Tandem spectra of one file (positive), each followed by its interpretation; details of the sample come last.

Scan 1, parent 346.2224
# tall (above 50% of base peak)
88.1113 [C5H14N+]; 97.0647 [C6H9O+]; 99.0439 [C5H7O2+]; 113.0594 [C6H9O2+]; 123.0802 [C8H11O+]; 152.9201; 191.9818
ID: Ion formula probably C17H32NO6+. A better scan would help confirm this. RT 3.2 min. Energy setting: 30.
Ranked candidates for C17H28O6 [M+NH4]+: C=CC(=O)OCCCOCC(C)(C)COCCCOC(=O)C=C: 11% | something else: 89%

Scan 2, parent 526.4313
# tall (above 50% of base peak)
89.0595; 133.0859
# medium (15-50%)
58.0651; 84.0807; 85.1012 [C6H13+]; 123.1167 [C9H15+]; 177.1114; 202.1081; 312.7140; 327.2014 [C14H31O8+]
ID: Ion formula probably C27H60NO8+. A better scan would help confirm this. The spectrum may be mixed. RT 3.2 min. Energy setting: 30.

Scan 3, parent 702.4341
# tall (above 50% of base peak)
184.0731 [C5H15NO4P+]
# short (below 15%)
84.0807 [C5H10N+]; 123.1165 [C9H15+]; 166.1593 [C11H20N+]; 202.1066 [C9H16NO4+]; 216.1227 [C10H18NO4+]; 298.2000 [C16H28NO4+]; 312.7156; 341.2450 [C16H38O5P+]; 702.4407 [C36H65NO10P+ (precursor)]
ID: Ion formula probably C36H65NO10P+. The spectrum may be mixed. RT 3.2 min. Energy setting: 30.

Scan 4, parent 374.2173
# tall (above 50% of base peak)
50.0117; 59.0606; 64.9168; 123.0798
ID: Ion formula probably C18H32NO7+. A better scan would help confirm this. Much of the strong signal is not assigned to this ion. The spectrum may be mixed. RT 3.2 min. Energy setting: 30.

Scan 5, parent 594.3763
# tall (above 50% of base peak)
184.0731 [C5H15NO4P+]
# short (below 15%)
453.3202 [C26H45O6+]; 594.3792 [C29H57NO9P+ (precursor)]
ID: Likely the lipid PC 21:1;O (C29H56NO9P, [M+H]+). RT 3.2 min. Energy setting: 30.

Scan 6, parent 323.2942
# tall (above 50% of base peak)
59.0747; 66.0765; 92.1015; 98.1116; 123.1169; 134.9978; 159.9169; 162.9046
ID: Ion formula C21H39O2+; adduct and structure open. A better scan would help confirm this. Much of the strong signal is not assigned to this ion. The spectrum may be mixed. RT 3.2 min. Energy setting: 30.

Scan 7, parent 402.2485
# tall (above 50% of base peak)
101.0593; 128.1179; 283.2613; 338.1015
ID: Ion formula probably C20H36NO7+. Another ion of the same compound would help confirm this. The spectrum may be mixed. RT 3.2 min. Energy setting: 30.

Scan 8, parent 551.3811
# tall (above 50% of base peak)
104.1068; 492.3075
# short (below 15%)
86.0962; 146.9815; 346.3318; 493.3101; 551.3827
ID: Formula candidates: C32H52N2NaO4+ (score 0.18, explains 76%). Neutral losses: C3H9N to 492.3075. Small ions: 104.1068 C5H14NO+, 86.0962 C5H12N+. RT 3.2 min. Energy setting: 30.

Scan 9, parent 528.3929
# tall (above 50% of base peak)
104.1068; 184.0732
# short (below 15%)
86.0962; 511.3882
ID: Small ions: 104.1068 C5H14NO+, 86.0962 C5H12N+. RT 3.2 min. Energy setting: 30.

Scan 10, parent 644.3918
# tall (above 50% of base peak)
184.0731 [C5H15NO4P+]
# short (below 15%)
86.0962 [C5H12N+]; 89.0597; 133.0865
ID: Ion formula probably C33H59NO9P+. Another ion of the same compound would help confirm this. RT 3.2 min. Energy setting: 30.

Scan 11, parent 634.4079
# tall (above 50% of base peak)
184.0732 [C5H15NO4P+]
# short (below 15%)
634.4000 [C32H61NO9P+ (precursor)]
ID: Tentatively the lipid PS 26:0 (C32H62NO10P, [M+H-H2O]+). A better scan would help confirm this. RT 3.2 min. Energy setting: 30.

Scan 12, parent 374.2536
# tall (above 50% of base peak)
88.0154; 109.1011 [C8H13+]; 123.0798 [C8H11O+]; 137.0967 [C9H13O+]; 169.0842
ID: Ion formula probably C19H36NO6+. A better scan would help confirm this. The spectrum may be mixed. RT 3.2 min. Energy setting: 30.

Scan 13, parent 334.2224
# tall (above 50% of base peak)
95.0858 [C7H11+]; 97.0648 [C6H9O+]; 99.0444 [C5H7O2+]; 101.0597 [C5H9O2+]; 113.0600 [C6H9O2+]; 115.0750 [C6H11O2+]; 131.0698 [C6H11O3+]
# medium (15-50%)
85.0648 [C5H9O+]; 108.0303; 277.1382
ID: Likely formula C16H28O6 ([M+NH4]+, ion C16H32NO6+). The spectrum may be mixed. RT 3.2 min. Energy setting: 30.

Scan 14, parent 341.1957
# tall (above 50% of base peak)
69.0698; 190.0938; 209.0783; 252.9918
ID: Ion formula probably C18H29O6+. A better scan would help confirm this. The spectrum may be mixed. RT 3.2 min. Energy setting: 30.

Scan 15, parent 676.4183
# tall (above 50% of base peak)
184.0732 [C5H15NO4P+]
ID: Likely the lipid PC 26:3;O2 (C34H62NO10P, [M+H]+). RT 3.2 min. Energy setting: 30.

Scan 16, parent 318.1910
# tall (above 50% of base peak)
97.0648 [C6H9O+]; 99.0438 [C5H7O2+]; 113.0595 [C6H9O2+]
# medium (15-50%)
50.0286; 94.9739; 101.0595 [C5H9O2+]; 115.0754 [C6H11O2+]; 195.1170
ID: Ion formula probably C15H28NO6+. RT 3.2 min. Energy setting: 30.

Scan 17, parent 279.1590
# tall (above 50% of base peak)
149.0231 [C8H5O3+]
ID: [M+H]+ of C16H22O4; a weak lead is Dibutyl phthalate, CCCCOC(=O)c1ccccc1C(=O)OCCCC or something close to it. Likely class: Benzene and substituted derivatives. RT 3.2 min. Energy setting: 30.
Ranked candidates for C16H22O4 [M+H]+: Dibutyl phthalate, CCCCOC(=O)c1ccccc1C(=O)OCCCC: 32% | Diisobutyl phthalate, CC(C)COC(=O)c1ccccc1C(=O)OCC(C)C: 8% | Octyl hydrogen phthalate, CCCCCCCCOC(=O)c1ccccc1C(=O)O: 6% | something else: 54%

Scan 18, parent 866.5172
# tall (above 50% of base peak)
184.0731 [C5H15NO4P+]
ID: Ion formula probably C46H77NO12P+. RT 3.2 min. Energy setting: 30.
Ranked candidates for C46H76NO12P [M+H]+: CCC=CCC(O)C=CC=CC=CC=CC(O)C(O)CCCC(=O)OCC(COP(=O)([O-])OCC[N+](C)(C)C)OC(=O)CCCCCCCCc1oc(CCC)c(C)c1C: 22% | CCC=CCC(O)C=CC=CC=CC=CC(O)C(O)CCCC(=O)OC(COC(=O)CCCCCCCCc1oc(CCC)c(C)c1C)COP(=O)([O-])OCC[N+](C)(C)C: 20% | something else: 58%

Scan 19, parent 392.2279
# tall (above 50% of base peak)
97.0650 [C6H9O+]; 149.0234 [C8H5O3+]
# medium (15-50%)
53.0579; 76.0632; 97.0726; 123.0805 [C8H11O+]; 123.1171 [C9H15+]; 202.1080; 216.1232 [C10H18NO4+]; 234.8236
ID: Ion formula probably C18H34NO8+. A better scan would help confirm this. RT 3.2 min. Energy setting: 30.

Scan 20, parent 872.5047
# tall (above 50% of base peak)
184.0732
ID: Ion formula probably C46H76NNaO11P+. Another ion of the same compound would help confirm this. RT 3.2 min. Energy setting: 30.

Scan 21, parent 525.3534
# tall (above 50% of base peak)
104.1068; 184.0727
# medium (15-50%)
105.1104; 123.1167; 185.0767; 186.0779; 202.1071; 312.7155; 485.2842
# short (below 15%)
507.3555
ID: Small ions: 123.1167 C9H15+, 104.1068 C5H14NO+. The spectrum may be mixed. RT 3.2 min. Energy setting: 30.

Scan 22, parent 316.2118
# tall (above 50% of base peak)
74.0603 [C3H8NO+]; 316.2126 [C16H30NO5+ (precursor)]
# medium (15-50%)
102.0906 [C5H12NO+]; 270.9997
ID: Ion formula probably C16H30NO5+. The spectrum may be mixed. RT 3.2 min. Energy setting: 30.

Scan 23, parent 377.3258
# tall (above 50% of base peak)
57.0698 [C4H9+]; 71.0857 [C5H11+]; 89.0596; 133.0861; 195.1232 [C8H19O5+]
# medium (15-50%)
59.0604; 96.0280; 181.9266; 183.7964
ID: [M+H]+ of C21H44O5; a weak lead is 2-[2-[2-(2-tridecoxyethoxy)ethoxy]ethoxy]ethanol, CCCCCCCCCCCCCOCCOCCOCCOCCO or something close to it. Likely class: Organooxygen compounds. RT 3.2 min. Energy setting: 30.
Ranked candidates for C21H44O5 [M+H]+: 2-[2-[2-(2-tridecoxyethoxy)ethoxy]ethoxy]ethanol, CCCCCCCCCCCCCOCCOCCOCCOCCO: 54% | something else: 46%

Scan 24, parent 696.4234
# tall (above 50% of base peak)
184.0731 [C5H15NO4P+]
# short (below 15%)
184.0520
ID: Ion formula probably C37H63NO9P+. Another ion of the same compound would help confirm this. RT 3.2 min. Energy setting: 30.

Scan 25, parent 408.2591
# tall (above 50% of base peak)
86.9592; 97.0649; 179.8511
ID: Ion formula probably C19H38NO8+. Another ion of the same compound would help confirm this. The spectrum may be mixed. RT 3.2 min. Energy setting: 30.

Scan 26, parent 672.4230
# tall (above 50% of base peak)
184.0731 [C5H15NO4P+]
# short (below 15%)
86.0961 [C5H12N+]; 133.0862; 184.0522
ID: Likely formula C35H62NO9P ([M+H]+, ion C35H63NO9P+). Likely class: Glycerophospholipids. RT 3.3 min. Energy setting: 30.

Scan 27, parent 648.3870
# tall (above 50% of base peak)
184.0731 [C5H15NO4P+]
ID: Tentatively the lipid PC 24:3;O2 (C32H58NO10P, [M+H]+). RT 3.3 min. Energy setting: 30.

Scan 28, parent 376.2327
# tall (above 50% of base peak)
95.0851 [C7H11+]; 97.0649 [C6H9O+]; 111.0802 [C7H11O+]; 133.9397; 249.0717; 300.0517
ID: Ion formula probably C18H34NO7+. A better scan would help confirm this. RT 3.3 min. Energy setting: 30.

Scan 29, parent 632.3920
# tall (above 50% of base peak)
184.0731 [C5H15NO4P+]
# short (below 15%)
632.3950 [C32H59NO9P+ (precursor)]
ID: Tentatively the lipid PC 24:3;O (C32H58NO9P, [M+H]+). RT 3.3 min. Energy setting: 30.

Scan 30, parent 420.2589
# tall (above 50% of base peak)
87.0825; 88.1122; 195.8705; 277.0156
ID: Ion formula probably C20H38NO8+. A better scan would help confirm this. Much of the strong signal is not assigned to this ion. RT 3.3 min. Energy setting: 30.

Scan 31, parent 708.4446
# tall (above 50% of base peak)
184.0731 [C5H15NO4P+]
ID: Ion formula probably C35H67NO11P+. RT 3.3 min. Energy setting: 30.

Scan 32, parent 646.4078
# tall (above 50% of base peak)
184.0732 [C5H15NO4P+]
# short (below 15%)
104.1067 [C5H14NO+]; 184.0523; 529.3971; 646.4070 [C33H61NO9P+ (precursor)]
ID: Ion formula probably C33H61NO9P+. RT 3.3 min. Energy setting: 30.

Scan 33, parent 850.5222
# tall (above 50% of base peak)
184.0731 [C5H15NO4P+]
ID: Ion formula probably C46H77NO11P+. The spectrum may be mixed. RT 3.3 min. Energy setting: 30.

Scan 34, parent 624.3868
# tall (above 50% of base peak)
184.0731 [C5H15NO4P+]
ID: Likely the lipid PC 22:1;O2 (C30H59NO10P, [M]+). RT 3.3 min. Energy setting: 30.

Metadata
Species: Caenorhabditis elegans
Instrument: Thermo Orbitrap ID-X Tribrid
Sample metadata: time: day 1 adult; material: whole worms (day 1 adults); genotype: osm-8(dr170) ptr-23(dr180) double mutant; method: positive mode lipidomics, C18; medium: NGM plates with OP50, 51 mM NaCl; sample source: C.Elegans tissue
Dataset: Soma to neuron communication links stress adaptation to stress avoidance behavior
